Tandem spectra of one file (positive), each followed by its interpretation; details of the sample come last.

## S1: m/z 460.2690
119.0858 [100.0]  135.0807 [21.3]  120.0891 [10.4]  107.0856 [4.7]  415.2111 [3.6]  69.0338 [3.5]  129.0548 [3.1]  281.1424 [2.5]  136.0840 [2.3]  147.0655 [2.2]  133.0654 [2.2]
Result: Small ions: 119.0858 C9H11+. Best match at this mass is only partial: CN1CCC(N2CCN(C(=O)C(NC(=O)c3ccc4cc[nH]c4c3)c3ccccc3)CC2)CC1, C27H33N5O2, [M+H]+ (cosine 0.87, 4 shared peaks). RT 5.1 min.

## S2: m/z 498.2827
184.0735 [100.0][C5H15NO4P+]  126.0221 [66.7]  179.0338 [57.7][C9H7O4+]  104.1070 [52.9][C5H14NO+]  462.2674 [48.9]  87.0441 [45.1][C4H7O2+]  197.0449 [44.4][C9H9O5+]  337.2520 [41.7][C17H38O4P+]  299.0904 [37.8][C10H20O8P+]  167.0340 [33.6][C8H7O4+]  185.0771 [29.7]  319.2423 [26.0]  393.1337 [24.5]  107.0493 [23.6][C7H7O+]  209.0447 [22.6][C10H9O5+]  209.1327 [20.9][C16H17+]  405.1353 [20.2]  191.0340 [19.9][C10H7O4+]  86.0965 [19.3][C5H12N+]  208.0640 [17.4]  311.0900 [16.0][C11H20O8P+]  287.0910 [15.2][C9H20O8P+]  338.2556 [15.0]  463.2717 [15.0]  227.1464 [14.7]  273.0753 [13.5]  185.0448 [13.0][C8H9O5+]  213.1671 [12.6]
Result: A weak lead: LPS 16:0, C22H44NO9P, [M+H]+. A better scan would help confirm this. Estimated probability 0.60. RT 5.1 min.

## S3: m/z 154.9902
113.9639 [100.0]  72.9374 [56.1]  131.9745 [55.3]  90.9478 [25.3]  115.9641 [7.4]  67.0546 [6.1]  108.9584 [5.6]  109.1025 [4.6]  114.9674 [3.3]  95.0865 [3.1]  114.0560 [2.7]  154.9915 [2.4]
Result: Likely inorganic or metal-containing ion. Estimated probability 0.80. RT 5.1 min.

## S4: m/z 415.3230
119.0857 [100.0][C9H11+]  397.3102 [12.8][C27H41O2+ (H2O lost)]  120.0891 [10.4]  145.0609 [7.9]  95.0855 [7.5][C7H11+]  107.0868 [6.8]  161.1323 [6.7][C12H17+]  109.1013 [6.3][C8H13+]  135.1169 [6.1][C10H15+]  81.0700 [6.0][C6H9+]  147.1170 [5.8][C11H15+]  121.1014 [4.9][C9H13+]  399.3299 [4.8]  145.1013 [4.4][C11H13+]  133.1013 [4.4][C10H13+]  135.0824 [4.4]  215.1797 [4.3][C16H23+]  149.1327 [4.0][C11H17+]  159.1167 [3.9]  106.0499 [3.8]  312.2527 [3.5]  175.1481 [3.4]  398.3121 [3.3]  83.0858 [2.9]  105.0701 [2.9]  255.2114 [2.8]  93.0699 [2.8]  69.0707 [2.6]
Result: Composition C27H43O3+; not identified further. A better scan would help confirm this. Estimated probability 0.95. RT 5.1 min.

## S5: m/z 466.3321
104.1070 [100.0][C5H14NO+]  184.0736 [44.2][C5H15NO4P+]  466.3300 [37.6][precursor]  86.0965 [32.9][C5H12N+]  125.0000 [20.6][C2H6O4P+]  181.0262 [11.2][C5H10O5P+]  240.0993 [8.6][C8H19NO5P+]  95.0857 [6.4][C7H11+]  60.0813 [6.1][C3H10N+]  81.0700 [4.8][C6H9+]  85.0285 [4.6][C4H5O2+]  109.1013 [3.9]  105.1102 [3.5]  351.3053 [3.4]  413.3057 [3.3]  69.0702 [3.3]  75.0265 [2.9]  67.0546 [2.8]  447.3478 [2.7]  83.0856 [2.6]  97.1012 [2.6]  89.0597 [2.5]  415.3197 [2.5]  71.0857 [2.3]  135.1174 [2.3]  93.0698 [2.2]  57.0703 [2.2]  119.0858 [2.1]
Result: A weak lead: LPC O-15:1, C23H48NO6P, [M+H]+. A better scan would help confirm this. Estimated probability 0.65. RT 5.1 min.

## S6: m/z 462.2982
126.0237 [100.0]  149.0963 [82.9][C10H13O+]  308.2938 [80.6][C20H38NO+]  290.2889 [78.1]  81.0701 [49.7][C6H9+]  121.1028 [39.3]  201.1648 [38.9][C15H21+]  462.3051 [38.3]  95.0856 [37.8][C7H11+]  444.2882 [33.9][C23H43NO5P+ (H2O lost)]  165.0914 [30.8][C10H13O2+]  107.0855 [29.5][C8H11+]  109.1014 [29.4][C8H13+]  161.1329 [28.8][C12H17+]  215.1830 [28.7]  83.0864 [27.3][C6H11+]  159.1190 [26.6]  135.1186 [25.0]  133.1032 [24.7]  67.0551 [23.0][C5H7+]  119.0873 [21.2]  104.1082 [21.1][C5H14NO+]  208.0667 [21.0]  339.2745 [20.0]  69.0707 [19.6][C5H9+]  175.1507 [19.4]  213.1663 [17.2]  321.2602 [10.9]
Result: Best ion formula, uncertain: C23H45NO6P+. Another ion of the same compound would help confirm this. Estimated probability 0.88. RT 5.2 min.

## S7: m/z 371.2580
371.2580 [100.0][precursor]  235.1691 [41.6][C15H23O2+]  217.1587 [11.2][C15H21O+]  161.0961 [10.1][C11H13O+]  353.2473 [9.8][C24H33O2+ (H2O lost)]  135.1170 [8.6][C10H15+]  175.1119 [8.5][C12H15O+]  97.0648 [8.3][C6H9O+]  236.1726 [8.1]  95.0855 [7.9][C7H11+]  175.1481 [7.5][C13H19+]  81.0700 [7.2][C6H9+]  121.1013 [7.2][C9H13+]  199.1485 [6.6][C15H19+]  149.0962 [6.5][C10H13O+]  107.0856 [6.4][C8H11+]  93.0699 [5.9][C7H9+]  163.1117 [5.7][C11H15O+]  355.2631 [5.4]  119.0857 [4.9][C9H11+]  147.1170 [4.9][C11H15+]  157.1013 [4.8][C12H13+]  159.1166 [4.6][C12H15+]  173.1326 [4.6][C13H17+]  133.1013 [4.4][C10H13+]  85.0285 [4.2][C4H5O2+]  147.0806 [4.1][C10H11O+]  153.0910 [3.9][C9H13O2+]
Result: Likely 3-oxochola-4,6-dien-24-oate, CC(CCC(=O)O)C1CCC2C3C=CC4=CC(=O)CCC4(C)C3CCC12C (C24H34O3, [M+H]+). Estimated probability 0.86. RT 5.2 min.
Chance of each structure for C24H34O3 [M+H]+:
3-oxochola-4,6-dien-24-oate, CC(CCC(=O)O)C1CCC2C3C=CC4=CC(=O)CCC4(C)C3CCC12C (0.86)
C=CCC1CC2=CC(=O)CCC2(C)C2CCC3(C)C(CC(=O)O)CCC3C12 (0.03)
not listed (0.11)

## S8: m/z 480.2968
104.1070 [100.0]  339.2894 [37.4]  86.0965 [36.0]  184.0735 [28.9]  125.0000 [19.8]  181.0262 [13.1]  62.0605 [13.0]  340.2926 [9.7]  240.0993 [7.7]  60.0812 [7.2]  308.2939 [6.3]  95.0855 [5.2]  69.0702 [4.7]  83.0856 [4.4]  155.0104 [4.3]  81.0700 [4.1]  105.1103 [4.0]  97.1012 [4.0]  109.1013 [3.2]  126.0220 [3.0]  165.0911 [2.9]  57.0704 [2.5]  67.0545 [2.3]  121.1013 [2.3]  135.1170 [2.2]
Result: Small ions: 104.1070 C5H14NO+, 95.0855 C7H11+, 86.0965 C5H12N+, 62.0605 C2H8NO+, 60.0812 C3H10N+. RT 5.2 min.

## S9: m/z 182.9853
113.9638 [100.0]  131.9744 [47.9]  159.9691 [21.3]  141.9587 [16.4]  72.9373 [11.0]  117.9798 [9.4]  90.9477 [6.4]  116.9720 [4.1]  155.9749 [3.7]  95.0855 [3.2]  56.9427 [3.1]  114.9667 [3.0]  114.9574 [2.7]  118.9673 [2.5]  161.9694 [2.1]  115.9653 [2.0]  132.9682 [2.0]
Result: Likely inorganic or metal-containing ion. Estimated probability 0.80. RT 5.3 min.

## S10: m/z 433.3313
397.3102 [100.0][C27H41O2+ (2 H2O lost)]  59.0495 [55.1][C3H7O+]  119.0858 [42.6][C9H11+]  95.0855 [40.3][C7H11+]  109.1013 [38.8][C8H13+]  398.3145 [37.8]  379.3002 [36.0][C27H39O+ (3 H2O lost)]  81.0700 [33.1][C6H9+]  159.1169 [30.6][C12H15+]  147.1171 [28.3][C11H15+]  415.3214 [26.5][C27H43O3+ (H2O lost)]  107.0855 [25.2][C8H11+]  145.1031 [24.6]  161.1325 [23.4][C12H17+]  399.3246 [22.1]  253.1953 [19.3]  97.1012 [19.2][C7H13+]  105.0711 [18.5][C8H9+]  133.1031 [18.4]  213.1635 [16.9][C16H21+]  117.0924 [16.4]  121.1026 [16.2]  380.3096 [16.0][C27H40O+•]  271.2092 [15.5]  113.0009 [14.1]  169.0284 [14.0]  175.1504 [13.8]  149.1343 [13.7]
Result: Tentatively trihydroxycholestanoic acid, CC(CCCC(C)C1CCC2C3C(O)CC4CC(O)CCC4(C)C3CC(O)C12C)C(=O)O or a related isomer (C27H46O5, [M+H-H2O]+). Estimated probability 0.50. RT 5.3 min.
Chance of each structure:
3beta,4beta-dihydroxycholest-5-en-26-oate, CC(CCCC(C)C1CCC2C3CC=C4C(O)C(O)CCC4(C)C3CCC12C)C(=O)O as [M+H]+ (0.05)
trihydroxycholestanoic acid, CC(CCCC(C)C1CCC2C3C(O)CC4CC(O)CCC4(C)C3CC(O)C12C)C(=O)O as [M+H-H2O]+ (0.04)
CC(CCCC(C)C1CC(O)C2C3C(O)CC4CC(O)CCC4(C)C3CCC12C)C(=O)O as [M+H-H2O]+ (0.03)
CC(CCCC(C)C1C(O)CC2C3C(O)CC4CC(O)CCC4(C)C3CCC21C)C(=O)O as [M+H-H2O]+ (0.03)
not listed (0.85)

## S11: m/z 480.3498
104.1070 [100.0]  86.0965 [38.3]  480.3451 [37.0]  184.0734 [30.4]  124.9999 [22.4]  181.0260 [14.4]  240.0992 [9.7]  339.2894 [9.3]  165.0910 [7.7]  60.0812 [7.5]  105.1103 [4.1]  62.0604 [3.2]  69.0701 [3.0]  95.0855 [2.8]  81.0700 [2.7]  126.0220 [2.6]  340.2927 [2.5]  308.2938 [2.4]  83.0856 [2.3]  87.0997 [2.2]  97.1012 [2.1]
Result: Small ions: 104.1070 C5H14NO+, 86.0965 C5H12N+, 60.0812 C3H10N+. RT 5.3 min.

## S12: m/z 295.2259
179.1431 [100.0][C12H19O+]  277.2154 [71.2][C18H29O2+ (H2O lost)]  71.0858 [71.0][C5H11+]  81.0700 [62.6][C6H9+]  93.0698 [62.5][C7H9+]  95.0855 [60.8][C7H11+]  135.1169 [51.2][C10H15+]  99.0804 [46.9][C6H11O+]  67.0545 [43.9][C5H7+]  121.1012 [42.3][C9H13+]  107.0855 [38.7][C8H11+]  151.1117 [32.3][C10H15O+]  109.1012 [31.9][C8H13+]  69.0701 [31.3][C5H9+]  79.0543 [30.3][C6H7+]  83.0856 [26.9][C6H11+]  57.0703 [26.0][C4H9+]  133.1012 [23.7][C10H13+]  149.1324 [21.7][C11H17+]  111.0805 [21.1][C7H11O+]  295.2260 [20.9][precursor]  119.0856 [20.7][C9H11+]  161.1346 [20.4]  91.0551 [20.1][C7H7+]  137.0964 [19.0][C9H13O+]  278.2190 [18.9]  97.1012 [18.6][C7H13+]  55.0547 [18.4][C4H7+]
Result: Likely formula C18H30O3 ([M+H]+, ion C18H31O3+). Likely class: Fatty Acyls. Estimated probability 0.96. RT 5.3 min.

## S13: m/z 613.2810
87.0441 [100.0][C4H7O2+]  462.2673 [82.6][C22H40NO9+]  337.2520 [43.8]  126.0220 [36.0][C2H8NO3S+]  463.2705 [33.6]  480.2776 [31.7][C22H42NO10+]  319.2417 [19.4]  498.2895 [17.9][C23H48NO6S2+]  59.0496 [16.1][C3H7O+]  227.1434 [14.1][C16H19O+]  209.1328 [11.4]  338.2554 [11.3]  208.0637 [10.4][C7H14NO4S+]  481.2850 [10.2][C23H45O8S+]  159.1189 [8.3]  104.1082 [6.8][C5H14NO+]  199.1506 [6.4][C12H23S+]  81.0707 [6.4][C6H9+]  227.1822 [6.3][C14H27S+]  109.1023 [6.2][C8H13+]  213.1666 [6.0][C13H25S+]  499.2997 [5.7][C25H43N2O8+]  135.1185 [5.5]  320.2523 [5.4]  241.1978 [5.2][C15H29S+]  133.1025 [4.7]  516.3060 [3.2]  145.1028 [3.2]
Result: Best ion formula, uncertain: C26H49N2O10S2+. Estimated probability 0.69. RT 5.3 min.
Chance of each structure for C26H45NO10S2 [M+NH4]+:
3-Sulfocholyltaurine, CC(CCC(=O)NCCS(=O)(=O)O)C1CCC2C3C(O)CC4CC(OS(=O)(=O)O)CCC4(C)C3CC(O)C12C (0.17)
CC(CCC(=O)NCCS(=O)(=O)O)C1CCC2C3C(OS(=O)(=O)O)C(O)C4CC(O)CCC4(C)C3CCC12C (0.05)
CC(CCC(=O)NCCS(=O)(=O)O)C1CCC2C3C(OS(=O)(=O)O)CC4CC(O)CCC4(C)C3CC(O)C12C (0.05)
not listed (0.73)

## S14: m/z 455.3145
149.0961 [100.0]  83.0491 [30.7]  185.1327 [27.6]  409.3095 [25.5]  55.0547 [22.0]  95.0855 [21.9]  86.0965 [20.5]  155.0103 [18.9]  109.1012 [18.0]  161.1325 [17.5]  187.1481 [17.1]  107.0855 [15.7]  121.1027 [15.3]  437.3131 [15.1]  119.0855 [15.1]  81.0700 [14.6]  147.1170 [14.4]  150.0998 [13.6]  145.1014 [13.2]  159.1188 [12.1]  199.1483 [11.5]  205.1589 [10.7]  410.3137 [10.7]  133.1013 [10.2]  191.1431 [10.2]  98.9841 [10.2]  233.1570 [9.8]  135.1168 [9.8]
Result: Precursor loses CH2O2 to 409.3095. Small ions: 161.1325 C12H17+, 147.1170 C11H15+, 145.1014 C11H13+, 135.1168 C10H15+, 133.1013 C10H13+, 119.0855 C9H11+, 109.1012 C8H13+, 107.0855 C8H11+, 95.0855 C7H11+, 86.0965 C5H12N+, 81.0700 C6H9+, 55.0547 C4H7+. RT 5.3 min.

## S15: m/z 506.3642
104.1070 [100.0][C5H14NO+]  86.0965 [36.9][C5H12N+]  506.3612 [29.8][precursor]  184.0735 [28.8][C5H15NO4P+]  124.9999 [20.9][C2H6O4P+]  181.0261 [13.1][C5H10O5P+]  240.0992 [8.8][C8H19NO5P+]  60.0812 [6.8][C3H10N+]  105.1103 [4.0]  81.0700 [2.3]  95.0854 [2.3]
Result: Likely the lipid LPC O-18:2 (C26H52NO6P, [M+H]+). Estimated probability 0.77. RT 5.3 min.

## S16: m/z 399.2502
199.0732 [100.0][C6H16O5P+]  85.0285 [82.1][C4H5O2+]  57.0703 [75.5][C4H9+ (*CCCC)]  101.0961 [43.2][C6H13O+ (*CCOCCCC)]  83.0856 [37.6][C6H11+]  299.1607 [33.7][C12H28O6P+ (*OP(=O)(OCCOCCCC)OCCOCCCC)]  55.0547 [25.4][C4H7+]  95.0864 [19.3][C7H11+]  81.0700 [16.5][C6H9+]  143.0105 [16.1][C2H8O5P+]  98.9852 [16.0][H4O4P+]  121.1014 [13.1][C9H13+]  135.1172 [12.6][C10H15+]  109.1012 [12.0][C8H13+]  147.1169 [11.7][C11H15+]  107.0867 [10.8][C8H11+]  60.0811 [10.4]  119.0856 [10.1][C9H11+]  148.0516 [9.9]  71.0858 [9.4][C5H11+]  161.1348 [9.0]  399.2480 [8.8][precursor]  133.1031 [8.1]  149.1343 [8.0]  215.1826 [8.0]  175.1487 [8.0][C13H19+]  93.0700 [8.0][C7H9+]  200.0767 [7.9]
Result: Likely Tri(butoxyethyl)phosphate, CCCCOCCOP(=O)(OCCOCCCC)OCCOCCCC (C18H39O7P, [M+H]+). Estimated probability 0.85. RT 5.3 min.
Chance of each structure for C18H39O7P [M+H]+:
Tri(butoxyethyl)phosphate, CCCCOCCOP(=O)(OCCOCCCC)OCCOCCCC (0.85)
not listed (0.15)

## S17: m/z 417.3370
197.0810 [100.0]  97.0648 [35.8][C6H9O+]  95.0855 [27.7][C7H11+]  417.3367 [27.5][precursor]  81.0700 [22.6][C6H9+]  399.3253 [22.3][C27H43O2+ (H2O lost)]  177.1275 [20.4][C12H17O+]  109.1012 [16.8][C8H13+]  123.1170 [13.5][C9H15+]  69.0701 [13.4][C5H9+]  381.3153 [13.2][C27H41O+ (2 H2O lost)]  107.0855 [11.6][C8H11+]  119.0858 [10.6][C9H11+]  135.1169 [10.4][C10H15+]  133.1013 [10.4][C10H13+]  231.1015 [10.2]  147.1172 [9.6][C11H15+]  93.0699 [8.9][C7H9+]  400.3311 [8.6]  121.1012 [8.4][C9H13+]  153.0407 [8.3]  237.1156 [8.3]  109.0649 [8.2][C7H9O+]  151.1118 [8.0][C10H15O+]  159.1189 [7.6]  401.2318 [7.2]  145.1015 [6.8][C11H13+]  149.0964 [6.6][C10H13O+]
Result: Composition C27H45O3+; not identified further. Likely class: Steroids and steroid derivatives. A better scan would help confirm this. Estimated probability 0.92. RT 5.3 min.

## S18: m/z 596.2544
462.2674 [100.0][C22H40NO9+]  126.0221 [77.9][C2H8NO3S+]  337.2519 [64.8][C24H33O+]  464.2818 [47.5]  319.2415 [33.0][C24H31+]  208.0643 [32.5][C7H14NO4S+]  463.2699 [30.5]  209.1323 [25.7][C16H17+]  227.1431 [25.0][C16H19O+]  338.2548 [17.0]  213.1643 [14.3][C16H21+]  227.1790 [12.3][C17H23+]  199.1513 [11.8][C12H23S+]  104.1079 [11.4][C5H14NO+]  159.1188 [11.2]  107.0866 [10.9][C8H11+]  133.1027 [10.6]  87.0449 [10.5][C4H7O2+]  465.2950 [10.5]  81.0707 [9.5][C6H9+]  185.1353 [9.3][C11H21S+]  145.1032 [9.3]  147.1183 [9.2]  480.2831 [9.0]  161.1341 [8.9]  119.0867 [8.7][C9H11+]  241.1985 [8.6][C15H29S+]  95.0863 [8.5][C7H11+]
Result: Tentatively 3-Sulfocholyltaurine, CC(CCC(=O)NCCS(=O)(=O)O)C1CCC2C3C(O)CC4CC(OS(=O)(=O)O)CCC4(C)C3CC(O)C12C or a related isomer (C26H45NO10S2, [M+H]+). Estimated probability 0.52. RT 5.3 min.
Chance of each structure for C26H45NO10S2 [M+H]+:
3-Sulfocholyltaurine, CC(CCC(=O)NCCS(=O)(=O)O)C1CCC2C3C(O)CC4CC(OS(=O)(=O)O)CCC4(C)C3CC(O)C12C (0.17)
CC(CCC(=O)NCCS(=O)(=O)O)C1CCC2C3C(OS(=O)(=O)O)CC4CC(O)CCC4(C)C3CC(O)C12C (0.09)
CC(CCC(=O)NCCS(=O)(=O)O)C1CCC2C3C(OS(=O)(=O)O)C(O)C4CC(O)CCC4(C)C3CCC12C (0.05)
not listed (0.69)

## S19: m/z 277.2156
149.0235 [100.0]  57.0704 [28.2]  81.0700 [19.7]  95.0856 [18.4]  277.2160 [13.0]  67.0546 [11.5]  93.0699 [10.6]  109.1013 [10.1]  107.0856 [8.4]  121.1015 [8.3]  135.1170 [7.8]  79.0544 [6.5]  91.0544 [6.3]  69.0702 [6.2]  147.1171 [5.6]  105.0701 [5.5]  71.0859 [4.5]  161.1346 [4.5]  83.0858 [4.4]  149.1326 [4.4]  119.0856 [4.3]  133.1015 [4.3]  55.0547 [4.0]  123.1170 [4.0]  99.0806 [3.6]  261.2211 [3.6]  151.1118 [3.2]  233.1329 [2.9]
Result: Composition C18H29O2+; not identified further. RT 5.4 min.

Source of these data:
Sample origin: Mus musculus
Acquired on: Q-Exactive
Preparation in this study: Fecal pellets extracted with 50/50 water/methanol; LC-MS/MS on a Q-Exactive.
Sample: material: feces; dose: 4 weeks; time: collection 7; latitude and longitude as deposited: 32.84 N, 117.26 W; treatment: intermittent hypoxia (IHH); cage: 9; extract: 50/50 water/methanol; setting: In chamber; genotype: LDLR knockout; medium: high-fat diet
Study: Mouse Fecal Metabolites
Tags: Mouse, Fecal, Feces
